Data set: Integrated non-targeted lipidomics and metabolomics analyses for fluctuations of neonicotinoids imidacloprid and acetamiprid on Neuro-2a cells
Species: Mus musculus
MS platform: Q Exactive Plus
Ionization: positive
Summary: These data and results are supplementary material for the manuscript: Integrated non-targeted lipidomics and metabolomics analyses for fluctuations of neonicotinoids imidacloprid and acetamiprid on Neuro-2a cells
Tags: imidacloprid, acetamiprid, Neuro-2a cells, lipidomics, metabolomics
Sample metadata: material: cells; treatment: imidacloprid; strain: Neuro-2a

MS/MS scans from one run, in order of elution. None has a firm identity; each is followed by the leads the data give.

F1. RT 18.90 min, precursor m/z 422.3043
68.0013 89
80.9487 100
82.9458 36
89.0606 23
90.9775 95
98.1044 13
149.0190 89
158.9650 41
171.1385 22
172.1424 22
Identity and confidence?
Ion formula probably C23H45KNO3+. This ion alone may not settle the call. Some main peaks are unassigned, so the spectrum may be mixed.

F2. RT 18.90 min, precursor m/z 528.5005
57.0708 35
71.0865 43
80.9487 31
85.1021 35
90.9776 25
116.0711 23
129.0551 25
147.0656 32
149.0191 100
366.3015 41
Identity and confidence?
Ion formula probably C32H66NO4+. This ion alone may not settle the call.

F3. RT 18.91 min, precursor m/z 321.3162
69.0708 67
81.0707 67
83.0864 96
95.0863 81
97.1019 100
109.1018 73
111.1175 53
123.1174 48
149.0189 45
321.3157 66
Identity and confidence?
Composition C22H41O+; not identified further. A better scan would help confirm this. Estimated probability 0.97.
Annotated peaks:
69.0708 C5H9+
81.0707 C6H9+
83.0864 C6H11+
95.0863 C7H11+
97.1019 C7H13+
109.1018 C8H13+
111.1175 C8H15+
321.3157 C22H41O+ precursor

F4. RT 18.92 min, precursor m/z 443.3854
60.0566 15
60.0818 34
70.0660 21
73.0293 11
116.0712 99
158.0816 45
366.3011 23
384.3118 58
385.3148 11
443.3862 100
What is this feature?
Neutral losses: C3H9N to 384.3118. Tentative formulas, best first: C25H51N2O4+ (74% of fragment height). Top candidate: [M+H]+ of C25H50N2O4. Assuming C25H51N2O4+: fragments: 384.3118 C22H42NO4+, 366.3011 C22H40NO3+, 158.0816 C7H12NO3+, 116.0712 C5H10NO2+, 73.0293 C3H5O2+, 70.0660 C4H8N+, 60.0818 C3H10N+.

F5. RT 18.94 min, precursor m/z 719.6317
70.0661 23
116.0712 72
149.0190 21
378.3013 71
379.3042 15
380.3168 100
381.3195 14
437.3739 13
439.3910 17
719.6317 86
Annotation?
Low-mass fragments fit 116.0712 C5H10NO2+, 70.0661 C4H8N+. Tentative formulas, best first: C44H83N2O5+ (72% of fragment height).

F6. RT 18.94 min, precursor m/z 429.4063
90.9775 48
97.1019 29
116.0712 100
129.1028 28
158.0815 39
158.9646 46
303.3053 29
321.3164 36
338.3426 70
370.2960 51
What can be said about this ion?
Neutral losses: C3H9NO2 to 338.3426. Low-mass fragments fit 116.0712 C5H10NO2+, 97.1019 C7H13+.

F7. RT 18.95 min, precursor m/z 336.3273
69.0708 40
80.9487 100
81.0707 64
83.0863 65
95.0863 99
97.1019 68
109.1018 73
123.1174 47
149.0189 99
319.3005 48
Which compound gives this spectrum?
Ion formula probably C22H42NO+. Estimated probability 0.53.
Annotated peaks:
69.0708 C5H9+
81.0707 C6H9+
83.0863 C6H11+
95.0863 C7H11+
97.1019 C7H13+
109.1018 C8H13+
319.3005 C22H39O+ (loss of NH3)

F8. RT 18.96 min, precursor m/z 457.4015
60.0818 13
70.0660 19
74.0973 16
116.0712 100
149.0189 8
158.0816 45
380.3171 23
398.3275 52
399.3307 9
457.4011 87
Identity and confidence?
Low-mass fragments fit 116.0712 C5H10NO2+, 74.0973 C4H12N+, 70.0660 C4H8N+, 60.0818 C3H10N+. Tentative formulas, best first: C26H53N2O4+ (76% of fragment height).
